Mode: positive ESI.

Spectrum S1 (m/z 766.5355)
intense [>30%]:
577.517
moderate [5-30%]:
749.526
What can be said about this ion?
Tentative composition C41H78NNaO8P+. It comes off at 5.8 min.

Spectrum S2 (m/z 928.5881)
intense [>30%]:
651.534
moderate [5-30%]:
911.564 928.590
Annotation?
A weak lead: PI 40:6, C49H83O13P, [M+NH4]+. Confidence 0.58. It comes off at 5.8 min.
Assigned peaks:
m/z 928.590 C49H87NO13P+ (precursor)
m/z 911.564 C49H84O13P+ (NH3 lost)

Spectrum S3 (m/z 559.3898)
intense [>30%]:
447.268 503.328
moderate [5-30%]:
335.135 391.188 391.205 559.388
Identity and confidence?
C34H56O4P+; most likely C34H55O4P as [M+H]+. No structure assigned. Confidence 0.78. It comes off at 5.8 min.
Assigned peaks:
m/z 559.388 C34H56O4P+ (precursor)
m/z 503.328 C30H48O4P+ (C4H8 lost)
m/z 447.268 C26H40O4P+ (C8H16 lost)
m/z 391.205 C22H32O4P+ (C12H24 lost)

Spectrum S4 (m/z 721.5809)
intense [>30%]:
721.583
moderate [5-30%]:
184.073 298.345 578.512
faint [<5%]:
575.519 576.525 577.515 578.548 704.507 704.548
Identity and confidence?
Tentative formulas, best first: C39H82N2O7P+, score 0.20. It comes off at 5.8 min.

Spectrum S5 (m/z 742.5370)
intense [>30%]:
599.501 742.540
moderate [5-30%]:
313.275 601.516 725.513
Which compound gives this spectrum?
[M+NH4]+ of C41H73O8P; a weak lead is CCCCCC=CCC=CCC=CCC=CCCCC(=O)OC(COC(=O)CCCCCCCCCCCCCCC)COP(=O)(O)OCC or something close to it. Confidence 0.52. It comes off at 5.9 min.
Ranked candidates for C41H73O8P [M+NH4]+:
CCCCCC=CCC=CCC=CCC=CCCCC(=O)OC(COC(=O)CCCCCCCCCCCCCCC)COP(=O)(O)OCC (0.52)
CCCCCC=CCC=CCC=CCC=CCCCC(=O)OCC(COP(=O)(O)OCC)OC(=O)CCCCCCCCCCCCCCC (in silico) (0.03)
something else (0.45)
Assigned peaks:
m/z 742.540 C41H77NO8P+ (precursor)
m/z 725.513 C41H74O8P+ (NH3 lost)
m/z 601.516 C39H69O4+ (C2H8NO4P lost)
m/z 599.501 C39H67O4+ (C2H10NO4P lost)
m/z 313.275 C19H37O3+

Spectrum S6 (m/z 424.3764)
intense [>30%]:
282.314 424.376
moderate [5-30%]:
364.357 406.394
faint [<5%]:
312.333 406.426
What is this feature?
Losses from the precursor: C2H4O2 to 364.357. Tentative formulas, best first: C26H50NO3+, score 0.30. It comes off at 6.0 min.

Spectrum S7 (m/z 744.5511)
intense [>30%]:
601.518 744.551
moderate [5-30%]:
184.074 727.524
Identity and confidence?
Tentative composition C41H79NO8P+. Confidence 0.77. It comes off at 6.0 min.
Assigned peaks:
m/z 744.551 C41H79NO8P+ (precursor)
m/z 727.524 C41H76O8P+ (NH3 lost)
m/z 601.518 C39H69O4+ (C2H10NO4P lost)
m/z 184.074 C5H15NO4P+

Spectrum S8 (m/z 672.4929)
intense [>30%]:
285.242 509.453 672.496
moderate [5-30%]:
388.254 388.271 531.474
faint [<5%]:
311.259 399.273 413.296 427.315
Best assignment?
Ion formula C37H71NO7P+; adduct and structure open. A better scan would help confirm this. Confidence 0.94. It comes off at 6.1 min.
Assigned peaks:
m/z 672.496 C37H71NO7P+ (precursor)
m/z 531.474 C35H63O3+ (C2H8NO4P lost)
m/z 509.453 C32H61O4+ (C5H10NO3P lost)
m/z 427.315 C21H48O6P+
m/z 311.259 C19H35O3+
m/z 285.242 C17H33O3+

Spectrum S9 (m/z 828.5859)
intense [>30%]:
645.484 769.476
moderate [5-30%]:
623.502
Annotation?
Tentative composition C44H88KNO8P+. This ion alone may not settle the call. It comes off at 6.1 min.

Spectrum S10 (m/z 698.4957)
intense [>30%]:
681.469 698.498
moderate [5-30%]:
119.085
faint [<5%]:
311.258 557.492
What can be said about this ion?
Losses from the precursor: NH3 to 681.469. Tentative formulas, best first: C42H68NO7+, score 0.77. Under C42H68NO7+: peaks explained: 681.469 C42H65O7+, 557.492 C37H65O3+, 311.258 C19H35O3+, 119.085 C9H11+. It comes off at 6.1 min.

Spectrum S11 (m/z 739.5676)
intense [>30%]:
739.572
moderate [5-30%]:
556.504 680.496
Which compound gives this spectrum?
C40H81N2NaO6P+; most likely C40H81N2O6P as [M+Na]+. No structure assigned. Confidence 0.87. It comes off at 6.2 min.
Assigned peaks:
m/z 739.572 C40H81N2NaO6P+ (precursor)
m/z 680.496 C37H72NNaO6P+ (C3H9N lost)
m/z 556.504 C35H67NNaO2+ (C5H14NO4P lost)

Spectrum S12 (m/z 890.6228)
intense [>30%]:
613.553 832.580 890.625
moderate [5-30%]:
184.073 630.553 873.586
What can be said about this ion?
Tentative composition C48H90NO11S+. What was isolated is the M+2 isotope of that ion. It comes off at 6.2 min.

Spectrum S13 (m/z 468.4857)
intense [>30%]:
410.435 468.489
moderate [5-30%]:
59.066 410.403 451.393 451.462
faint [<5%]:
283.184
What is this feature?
Losses from the precursor: NH3 to 451.462. Tentative formulas, best first: C29H62N3O+, score 0.52. Top candidate: [M+H]+ of C29H61N3O. Under C29H62N3O+: main product ions: 451.462 C29H59N2O+, 410.435 C27H56NO+. It comes off at 6.3 min.

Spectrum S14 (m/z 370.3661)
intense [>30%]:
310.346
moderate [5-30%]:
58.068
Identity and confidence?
Tentative composition C23H48NO2+. Confidence 0.63. It comes off at 6.4 min.
Ranked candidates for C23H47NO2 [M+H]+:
3-(icosylamino)propanoic acid, CCCCCCCCCCCCCCCCCCCCNCCC(=O)O (0.11)
something else (0.89)
Assigned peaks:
m/z 310.346 C21H44N+ (C2H4O2 lost)

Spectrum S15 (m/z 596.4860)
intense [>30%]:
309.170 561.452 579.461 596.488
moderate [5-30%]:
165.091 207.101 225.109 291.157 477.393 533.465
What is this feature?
Tentative composition C35H66NO6+. Confidence 0.66. It comes off at 6.4 min.
Assigned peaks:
m/z 596.488 C35H66NO6+ (precursor)
m/z 579.461 C35H63O6+ (NH3 lost)
m/z 561.452 C35H61O5+ (H2O + NH3 lost)
m/z 477.393 C30H53O4+ (C5H13NO2 lost)
m/z 309.170 C17H25O5+
m/z 291.157 C17H23O4+
m/z 207.101 C12H15O3+
m/z 165.091 C10H13O2+

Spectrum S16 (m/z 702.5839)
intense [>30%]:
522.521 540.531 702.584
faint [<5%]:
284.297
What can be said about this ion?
Likely the lipid HexCer 34:0;O2 (C40H79NO8, [M+H]+). Confidence 0.75. It comes off at 6.4 min.
Assigned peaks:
m/z 702.584 C40H80NO8+ (precursor)
m/z 540.531 C34H70NO3+ (C6H10O5 lost)
m/z 522.521 C34H68NO2+ (C6H12O6 lost)

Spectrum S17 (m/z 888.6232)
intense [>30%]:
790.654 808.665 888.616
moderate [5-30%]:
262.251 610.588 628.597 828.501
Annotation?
A weak lead: SHexCer 42:3;O2, C48H89NO11S, [M+H]+. Confidence 0.99. It comes off at 6.4 min.
Assigned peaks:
m/z 888.616 C48H90NO11S+ (precursor)
m/z 808.665 C48H90NO8+ (SO3 lost)
m/z 790.654 C48H88NO7+ (H2O4S lost)
m/z 262.251 C18H32N+

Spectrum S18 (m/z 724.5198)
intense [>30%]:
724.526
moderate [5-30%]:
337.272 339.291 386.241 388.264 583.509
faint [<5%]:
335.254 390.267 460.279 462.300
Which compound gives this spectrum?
A weak lead: PE O-36:5, C41H74NO7P, [M+H]+. Confidence 0.64. It comes off at 6.4 min.
Assigned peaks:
m/z 724.526 C41H75NO7P+ (precursor)
m/z 583.509 C39H67O3+ (C2H8NO4P lost)
m/z 462.300 C23H45NO6P+
m/z 460.279 C23H43NO6P+
m/z 388.264 C27H34NO+
m/z 339.291 C21H39O3+
m/z 337.272 C21H37O3+

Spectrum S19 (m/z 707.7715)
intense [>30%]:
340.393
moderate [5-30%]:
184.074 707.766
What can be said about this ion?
Tentative formulas, best first: C47H99N2O+, score 0.09. It comes off at 6.5 min.

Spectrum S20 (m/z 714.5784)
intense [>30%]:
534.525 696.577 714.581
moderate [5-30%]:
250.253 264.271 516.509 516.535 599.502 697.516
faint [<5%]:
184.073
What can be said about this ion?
Tentative composition C41H81NO6P+. This ion alone may not settle the call. It comes off at 6.5 min.

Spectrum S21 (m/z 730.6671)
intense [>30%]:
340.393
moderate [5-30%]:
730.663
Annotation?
Tentative formulas, best first: C47H88NO4+, score 0.69. It comes off at 6.5 min.

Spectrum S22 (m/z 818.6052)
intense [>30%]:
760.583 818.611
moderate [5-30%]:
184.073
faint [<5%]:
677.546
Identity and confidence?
Tentative composition C48H85NO7P+. A better scan would help confirm this. It comes off at 6.6 min.

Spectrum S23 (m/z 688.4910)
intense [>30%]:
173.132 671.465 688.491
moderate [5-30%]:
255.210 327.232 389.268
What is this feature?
[M+NH4]+ of C44H62O5; best candidate, uncertain: CC(C)c1ccc2c(c1)CCC1C(C)(C(=O)OCCOCCOC(=O)C3(C)CCCC4(C)c5ccc(C(C)C)cc5CCC34)CCCC21C. Confidence 0.52. It comes off at 6.6 min.
Ranked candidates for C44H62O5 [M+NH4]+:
CC(C)c1ccc2c(c1)CCC1C(C)(C(=O)OCCOCCOC(=O)C3(C)CCCC4(C)c5ccc(C(C)C)cc5CCC34)CCCC21C (0.52)
CC(C)c1ccc2c(c1)CCC1CC(C)(C(=O)OCCOCCOC(=O)C3(C)CCC4(C)c5ccc(C(C)C)cc5CCC4C3)CCC21C (0.10)
something else (0.38)
Assigned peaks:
m/z 688.491 C44H66NO5+ (precursor)
m/z 671.465 C44H63O5+ (NH3 lost)
m/z 389.268 C24H37O4+
m/z 327.232 C22H31O2+
m/z 255.210 C19H27+
m/z 173.132 C13H17+

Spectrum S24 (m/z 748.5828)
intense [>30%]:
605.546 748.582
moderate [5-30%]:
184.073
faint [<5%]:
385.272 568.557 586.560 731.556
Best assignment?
Likely the lipid PC 33:0 (C41H82NO8P, [M+H]+). A better scan would help confirm this. Confidence 0.78. It comes off at 6.8 min.
Assigned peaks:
m/z 748.582 C41H83NO8P+ (precursor)
m/z 731.556 C41H80O8P+ (NH3 lost)
m/z 605.546 C39H73O4+ (C2H10NO4P lost)
m/z 184.073 C5H15NO4P+

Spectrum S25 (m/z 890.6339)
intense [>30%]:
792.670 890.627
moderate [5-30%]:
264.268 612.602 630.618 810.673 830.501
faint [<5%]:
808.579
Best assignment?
A weak lead: SHexCer 42:2;O2, C48H91NO11S, [M+H]+. Confidence 0.64. It comes off at 6.8 min.
Assigned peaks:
m/z 808.579 C46H82NO8S+ (C2H10O3 lost)
m/z 792.670 C48H90NO7+ (H2O4S lost)
m/z 630.618 C42H80NO2+
m/z 264.268 C18H34N+

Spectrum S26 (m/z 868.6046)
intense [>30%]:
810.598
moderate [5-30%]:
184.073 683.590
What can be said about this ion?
C48H87NO10P+; most likely C48H86NO10P as [M+H]+. No structure assigned. A better scan would help confirm this. Confidence 0.80. It comes off at 6.9 min.
Assigned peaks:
m/z 810.598 C46H85NO8P+ (C2H2O2 lost)
m/z 184.073 C5H15NO4P+

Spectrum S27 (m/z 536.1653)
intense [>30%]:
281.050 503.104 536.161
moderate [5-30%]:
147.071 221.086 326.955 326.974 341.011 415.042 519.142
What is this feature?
Likely siloxane background ion. Confidence 0.95. It comes off at 6.9 min.

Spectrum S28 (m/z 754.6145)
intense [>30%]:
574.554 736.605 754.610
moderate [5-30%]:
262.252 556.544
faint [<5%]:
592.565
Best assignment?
Losses from the precursor: H2O to 736.605, C6H12O6 to 574.554. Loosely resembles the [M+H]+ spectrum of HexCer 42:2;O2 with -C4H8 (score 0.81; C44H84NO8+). It comes off at 7.0 min.

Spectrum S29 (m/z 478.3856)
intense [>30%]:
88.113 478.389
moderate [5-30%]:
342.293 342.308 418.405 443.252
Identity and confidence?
Small ions: 88.113 C5H14N+. Tentative formulas, best first: C29H52NO4+, score 0.17. It comes off at 7.0 min.

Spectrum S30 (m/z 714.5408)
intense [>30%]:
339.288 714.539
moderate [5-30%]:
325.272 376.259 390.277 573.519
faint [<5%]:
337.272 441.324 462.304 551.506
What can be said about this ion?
Tentative composition C40H77NO7P+. It comes off at 7.0 min.
Assigned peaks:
m/z 714.539 C40H77NO7P+ (precursor)
m/z 376.259 C19H39NO4P+
m/z 339.288 C21H39O3+
m/z 337.272 C21H37O3+
m/z 325.272 C20H37O3+

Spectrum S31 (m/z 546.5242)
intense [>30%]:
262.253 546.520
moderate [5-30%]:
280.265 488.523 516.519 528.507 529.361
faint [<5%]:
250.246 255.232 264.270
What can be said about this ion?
Tentative composition C36H68NO2+. This ion alone may not settle the call. Confidence 0.80. It comes off at 7.0 min.
Assigned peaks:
m/z 546.520 C36H68NO2+ (precursor)
m/z 280.265 C18H34NO+
m/z 264.270 C18H34N+
m/z 262.253 C18H32N+
m/z 255.232 C16H31O2+

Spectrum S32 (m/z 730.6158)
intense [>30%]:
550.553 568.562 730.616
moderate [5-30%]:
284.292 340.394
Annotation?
Likely the lipid HexCer 36:0;O2 (C42H83NO8, [M+H]+). Confidence 0.81. It comes off at 7.0 min.
Assigned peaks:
m/z 730.616 C42H84NO8+ (precursor)
m/z 568.562 C36H74NO3+ (C6H10O5 lost)
m/z 550.553 C36H72NO2+ (C6H12O6 lost)
m/z 340.394 C23H50N+

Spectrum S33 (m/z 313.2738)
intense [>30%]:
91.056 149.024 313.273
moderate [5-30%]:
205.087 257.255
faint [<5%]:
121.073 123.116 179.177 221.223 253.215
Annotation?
Tentative composition C19H37O3+. May be an in-source fragment. It comes off at 7.1 min.

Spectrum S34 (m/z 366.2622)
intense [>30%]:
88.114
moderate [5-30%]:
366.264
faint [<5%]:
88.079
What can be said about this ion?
Tentative composition C21H36NO4+. A better scan would help confirm this. Much of the strong signal is not assigned to this ion. It comes off at 7.1 min.

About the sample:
Species: Mus musculus
Study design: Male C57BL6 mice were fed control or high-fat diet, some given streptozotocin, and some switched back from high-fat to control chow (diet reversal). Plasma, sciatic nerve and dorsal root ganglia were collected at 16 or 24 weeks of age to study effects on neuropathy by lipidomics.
Sample metadata: treatment: control diet; material: dorsal root ganglia; strain: C57BL/6; time: 16 weeks of age
Data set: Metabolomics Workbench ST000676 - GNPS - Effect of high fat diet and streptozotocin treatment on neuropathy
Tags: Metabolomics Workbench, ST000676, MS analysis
